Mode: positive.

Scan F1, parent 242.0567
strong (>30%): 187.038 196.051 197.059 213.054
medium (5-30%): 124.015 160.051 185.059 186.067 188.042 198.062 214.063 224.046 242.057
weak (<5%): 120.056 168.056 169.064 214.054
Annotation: Likely metal adduct ion. (p = 0.73).

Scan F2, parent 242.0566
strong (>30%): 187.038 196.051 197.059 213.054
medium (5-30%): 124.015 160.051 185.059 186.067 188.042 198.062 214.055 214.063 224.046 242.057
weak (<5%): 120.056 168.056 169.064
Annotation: Likely metal adduct ion. (p = 0.73).

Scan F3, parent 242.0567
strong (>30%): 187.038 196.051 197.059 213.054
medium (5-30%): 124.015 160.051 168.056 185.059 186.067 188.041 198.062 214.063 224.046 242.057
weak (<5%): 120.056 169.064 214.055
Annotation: Likely metal adduct ion. (p = 0.73).

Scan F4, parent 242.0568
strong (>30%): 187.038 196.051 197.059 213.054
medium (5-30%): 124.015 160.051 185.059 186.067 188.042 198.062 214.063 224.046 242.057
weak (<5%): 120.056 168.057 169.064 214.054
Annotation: Likely metal adduct ion. (p = 0.73).

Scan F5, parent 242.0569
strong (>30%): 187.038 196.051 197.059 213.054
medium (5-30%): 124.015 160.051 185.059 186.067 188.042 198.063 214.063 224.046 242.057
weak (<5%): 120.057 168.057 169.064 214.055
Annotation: Likely metal adduct ion. (p = 0.73).

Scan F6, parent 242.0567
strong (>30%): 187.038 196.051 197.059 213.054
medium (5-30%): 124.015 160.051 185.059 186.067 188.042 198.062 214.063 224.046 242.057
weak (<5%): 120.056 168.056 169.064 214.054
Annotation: Likely metal adduct ion. (p = 0.73).

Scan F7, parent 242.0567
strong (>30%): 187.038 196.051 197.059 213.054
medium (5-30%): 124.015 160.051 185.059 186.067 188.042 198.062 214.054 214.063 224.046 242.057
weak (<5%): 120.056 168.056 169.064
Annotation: Likely metal adduct ion. (p = 0.73).

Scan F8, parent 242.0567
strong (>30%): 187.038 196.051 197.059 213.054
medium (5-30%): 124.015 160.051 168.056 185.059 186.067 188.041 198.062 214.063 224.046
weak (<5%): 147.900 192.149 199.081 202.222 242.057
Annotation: Likely metal adduct ion. (p = 0.73).

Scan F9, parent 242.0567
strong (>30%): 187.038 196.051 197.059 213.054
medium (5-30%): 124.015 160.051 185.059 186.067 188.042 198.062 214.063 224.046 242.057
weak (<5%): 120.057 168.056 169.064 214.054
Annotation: Likely metal adduct ion. (p = 0.73).

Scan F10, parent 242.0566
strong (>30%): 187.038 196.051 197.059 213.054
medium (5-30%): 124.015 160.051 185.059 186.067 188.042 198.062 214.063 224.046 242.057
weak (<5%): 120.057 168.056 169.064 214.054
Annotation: Likely metal adduct ion. (p = 0.73).

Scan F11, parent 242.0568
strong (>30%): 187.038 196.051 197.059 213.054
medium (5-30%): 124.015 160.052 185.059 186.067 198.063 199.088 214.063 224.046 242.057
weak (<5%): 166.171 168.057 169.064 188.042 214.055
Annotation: Likely metal adduct ion. (p = 0.73).

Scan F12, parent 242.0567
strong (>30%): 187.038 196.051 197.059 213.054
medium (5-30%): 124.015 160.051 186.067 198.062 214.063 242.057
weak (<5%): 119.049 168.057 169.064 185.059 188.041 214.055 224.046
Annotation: Likely metal adduct ion. (p = 0.73).

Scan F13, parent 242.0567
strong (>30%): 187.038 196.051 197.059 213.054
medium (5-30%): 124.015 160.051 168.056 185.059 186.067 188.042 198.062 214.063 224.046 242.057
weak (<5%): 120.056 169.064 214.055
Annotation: Likely metal adduct ion. (p = 0.73).

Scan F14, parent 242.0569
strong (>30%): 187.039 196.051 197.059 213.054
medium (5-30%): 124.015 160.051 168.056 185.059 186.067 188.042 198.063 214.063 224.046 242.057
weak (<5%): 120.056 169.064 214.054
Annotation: Likely metal adduct ion. (p = 0.73).

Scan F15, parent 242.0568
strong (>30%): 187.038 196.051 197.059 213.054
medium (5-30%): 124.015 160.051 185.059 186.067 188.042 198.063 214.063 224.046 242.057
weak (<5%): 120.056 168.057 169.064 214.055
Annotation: Likely metal adduct ion. (p = 0.73).

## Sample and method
Instrument: LTQ Orbitrap
Extract: 75% methanol with 0.1% formic acid
Run type: standard
Material: polyphenol standard compound
Project: MSn study of polyphenol standards
Tags: Reference compounds, Standards, Polyphenols, Flavonoids, MSn fragmentation, Spectral trees
